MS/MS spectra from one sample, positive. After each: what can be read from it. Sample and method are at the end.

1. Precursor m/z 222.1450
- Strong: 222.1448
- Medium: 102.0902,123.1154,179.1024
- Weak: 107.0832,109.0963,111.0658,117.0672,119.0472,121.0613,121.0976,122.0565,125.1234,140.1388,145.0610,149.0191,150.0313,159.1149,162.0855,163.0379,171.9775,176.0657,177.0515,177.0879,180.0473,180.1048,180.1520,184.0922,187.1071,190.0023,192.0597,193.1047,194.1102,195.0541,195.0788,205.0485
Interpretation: Precursor loses C2H7N to 177.0879. By mass alone: 123.1154 C9H15+. Retention time: 311 s. Collision energy 15.

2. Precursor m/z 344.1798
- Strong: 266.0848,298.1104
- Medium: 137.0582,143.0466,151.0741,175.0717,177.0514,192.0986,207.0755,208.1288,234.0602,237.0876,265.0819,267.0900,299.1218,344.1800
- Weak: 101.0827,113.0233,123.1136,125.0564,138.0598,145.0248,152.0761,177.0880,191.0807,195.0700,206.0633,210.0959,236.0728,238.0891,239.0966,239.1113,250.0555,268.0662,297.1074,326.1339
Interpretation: Precursor loses C2H7N to 299.1218. By mass alone: 113.0233 C5H5O3+. Retention time: 312 s. Collision energy 25.

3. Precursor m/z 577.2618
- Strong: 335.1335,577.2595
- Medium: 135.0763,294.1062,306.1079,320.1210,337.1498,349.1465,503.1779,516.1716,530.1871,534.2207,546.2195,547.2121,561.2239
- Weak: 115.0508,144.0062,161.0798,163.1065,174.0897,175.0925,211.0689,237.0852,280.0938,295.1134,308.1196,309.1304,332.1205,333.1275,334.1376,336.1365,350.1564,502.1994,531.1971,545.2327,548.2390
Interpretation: Precursor loses CH5N to 546.2195. By mass alone: 163.1065 C6H15N2O3+. Retention time: 312 s. Collision energy 44.

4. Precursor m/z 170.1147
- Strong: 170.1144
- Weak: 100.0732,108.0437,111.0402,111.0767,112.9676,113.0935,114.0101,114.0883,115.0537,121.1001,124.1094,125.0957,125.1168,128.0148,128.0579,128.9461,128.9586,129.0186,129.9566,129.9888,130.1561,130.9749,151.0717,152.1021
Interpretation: Precursor loses CH2O2 to 124.1094. By mass alone: 121.1001 C9H13+. Retention time: 320 s. Collision energy 11.

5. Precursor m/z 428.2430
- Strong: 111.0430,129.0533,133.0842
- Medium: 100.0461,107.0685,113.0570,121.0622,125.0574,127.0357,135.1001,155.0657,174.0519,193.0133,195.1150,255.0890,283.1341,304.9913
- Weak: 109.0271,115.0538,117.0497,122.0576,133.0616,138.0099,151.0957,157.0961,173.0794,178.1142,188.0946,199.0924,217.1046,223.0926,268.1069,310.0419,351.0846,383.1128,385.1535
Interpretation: By mass alone: 135.1001 C6H15O3+, 115.0538 C9H7+, 107.0685 C4H11O3+. Candidate ion formulas, none certain: C17H40N3O5P2+ (93% of fragment height). Retention time: 323 s. Collision energy 31.8.

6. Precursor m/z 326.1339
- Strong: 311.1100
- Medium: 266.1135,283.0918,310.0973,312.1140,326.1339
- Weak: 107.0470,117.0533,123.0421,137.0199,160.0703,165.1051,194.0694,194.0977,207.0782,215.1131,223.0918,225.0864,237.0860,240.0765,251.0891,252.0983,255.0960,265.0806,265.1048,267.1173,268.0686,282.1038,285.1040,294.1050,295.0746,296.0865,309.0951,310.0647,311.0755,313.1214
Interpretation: Precursor loses C2H4O2 to 266.1135. By mass alone: 117.0533 C5H9O3+. Candidate ion formulas, none certain: C12H25NO7P+ (58% of fragment height). Retention time: 323 s. Collision energy 24.

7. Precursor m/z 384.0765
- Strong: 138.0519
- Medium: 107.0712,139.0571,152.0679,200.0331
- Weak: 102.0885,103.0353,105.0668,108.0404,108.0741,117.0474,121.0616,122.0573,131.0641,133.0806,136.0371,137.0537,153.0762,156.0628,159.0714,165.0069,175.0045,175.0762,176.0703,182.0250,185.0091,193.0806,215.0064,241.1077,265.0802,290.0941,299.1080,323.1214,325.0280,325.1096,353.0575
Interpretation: Tentatively Pantoprazole, COc1ccnc(CS(=O)c2nc3cc(OC(F)F)ccc3[nH]2)c1OC (C16H15F2N3O4S, [M+H]+). Retention time: 324 s. Collision energy 28.

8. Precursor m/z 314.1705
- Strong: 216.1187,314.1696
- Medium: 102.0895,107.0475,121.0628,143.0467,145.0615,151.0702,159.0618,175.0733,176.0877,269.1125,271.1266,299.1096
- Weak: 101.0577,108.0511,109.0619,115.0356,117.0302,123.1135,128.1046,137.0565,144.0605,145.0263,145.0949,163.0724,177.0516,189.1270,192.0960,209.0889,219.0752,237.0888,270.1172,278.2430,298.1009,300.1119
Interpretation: Precursor loses C2H7N to 269.1125. The ion is C14H29KNO4+. Another ion of the same compound would help confirm this. Some main peaks are unassigned, so the spectrum may be mixed. Retention time: 328 s. Collision energy 23.

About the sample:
Species: Homo sapiens
Instrument: Agilent 6550 QTOF
Sample: material: follicular fluid; clinical group: unexplained infertility; method: RPLC positive mode; sample source: Follicular fluid; fertility status: UI
Study: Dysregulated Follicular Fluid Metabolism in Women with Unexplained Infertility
